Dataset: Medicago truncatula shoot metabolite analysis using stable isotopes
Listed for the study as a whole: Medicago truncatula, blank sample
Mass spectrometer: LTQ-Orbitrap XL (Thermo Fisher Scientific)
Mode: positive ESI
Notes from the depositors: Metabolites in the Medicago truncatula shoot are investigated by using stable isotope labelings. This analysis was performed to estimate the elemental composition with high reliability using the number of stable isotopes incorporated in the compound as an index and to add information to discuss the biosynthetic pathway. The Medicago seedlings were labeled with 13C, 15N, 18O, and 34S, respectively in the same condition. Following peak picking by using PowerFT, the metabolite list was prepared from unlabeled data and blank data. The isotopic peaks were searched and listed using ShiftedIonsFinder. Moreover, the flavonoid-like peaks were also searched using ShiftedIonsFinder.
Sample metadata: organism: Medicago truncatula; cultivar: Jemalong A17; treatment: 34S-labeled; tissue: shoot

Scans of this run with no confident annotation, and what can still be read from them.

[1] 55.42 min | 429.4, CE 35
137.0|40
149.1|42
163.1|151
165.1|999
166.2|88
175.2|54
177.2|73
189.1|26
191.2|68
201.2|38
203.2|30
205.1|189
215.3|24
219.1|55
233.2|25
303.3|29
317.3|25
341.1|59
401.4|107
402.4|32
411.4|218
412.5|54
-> Best ion formula, uncertain: C29H49O2+. The call may need more than this one scan.
Structure candidates for C29H48O2 [M+H]+, most likely first: 0.11 CCC(CCC(C)C1CCC2C3C(=O)C=C4CC(O)CCC4(C)C3CCC12C)C(C)C; 0.05 1alpha-Hydroxyvitamin D5, C=C1C(=CC=C2CCCC3(C)C2CCC3C(C)CCC(CC)C(C)C)CC(O)CC1O; 0.84 none of these

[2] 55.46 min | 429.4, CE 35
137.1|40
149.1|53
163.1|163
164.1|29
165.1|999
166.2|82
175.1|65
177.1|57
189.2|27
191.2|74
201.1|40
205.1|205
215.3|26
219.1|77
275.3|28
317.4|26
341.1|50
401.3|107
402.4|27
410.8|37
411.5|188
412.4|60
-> Best ion formula, uncertain: C29H49O2+. The call may need more than this one scan.

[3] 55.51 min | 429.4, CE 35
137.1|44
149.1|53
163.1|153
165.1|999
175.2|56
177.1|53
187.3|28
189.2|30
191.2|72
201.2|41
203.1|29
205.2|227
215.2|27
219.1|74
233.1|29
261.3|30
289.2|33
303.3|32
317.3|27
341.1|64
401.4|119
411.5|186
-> Best ion formula, uncertain: C29H49O2+. The call may need more than this one scan.

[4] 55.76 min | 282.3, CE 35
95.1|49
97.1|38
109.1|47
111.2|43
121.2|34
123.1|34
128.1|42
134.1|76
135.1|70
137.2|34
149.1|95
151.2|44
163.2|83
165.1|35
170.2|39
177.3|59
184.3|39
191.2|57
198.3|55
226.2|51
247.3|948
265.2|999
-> Best ion formula, uncertain: C18H36NO+. The call may need more than this one scan.

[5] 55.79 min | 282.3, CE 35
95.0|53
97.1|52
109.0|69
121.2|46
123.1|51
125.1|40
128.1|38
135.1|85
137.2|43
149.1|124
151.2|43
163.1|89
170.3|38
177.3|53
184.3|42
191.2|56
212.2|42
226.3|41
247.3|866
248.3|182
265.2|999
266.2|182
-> Best ion formula, uncertain: C18H36NO+. The call may need more than this one scan.

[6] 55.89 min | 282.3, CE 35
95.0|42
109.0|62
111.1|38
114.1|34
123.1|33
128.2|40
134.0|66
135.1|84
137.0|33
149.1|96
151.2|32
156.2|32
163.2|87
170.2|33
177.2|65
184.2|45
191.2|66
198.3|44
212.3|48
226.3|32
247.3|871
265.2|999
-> Best ion formula, uncertain: C18H36NO+. The call may need more than this one scan.

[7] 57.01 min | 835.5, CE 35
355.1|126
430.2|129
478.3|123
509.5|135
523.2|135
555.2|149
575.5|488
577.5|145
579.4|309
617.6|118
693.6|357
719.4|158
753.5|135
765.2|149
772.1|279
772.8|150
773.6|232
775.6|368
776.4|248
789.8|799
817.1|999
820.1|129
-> Best ion formula, uncertain: C48H76NaO10+. The call may need more than this one scan.

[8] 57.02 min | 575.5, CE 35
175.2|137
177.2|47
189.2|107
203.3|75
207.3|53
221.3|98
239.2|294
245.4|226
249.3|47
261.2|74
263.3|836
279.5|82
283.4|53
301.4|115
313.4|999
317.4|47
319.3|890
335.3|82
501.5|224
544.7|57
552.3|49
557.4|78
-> Best ion formula, uncertain: C37H67O4+. The call may need more than this one scan.
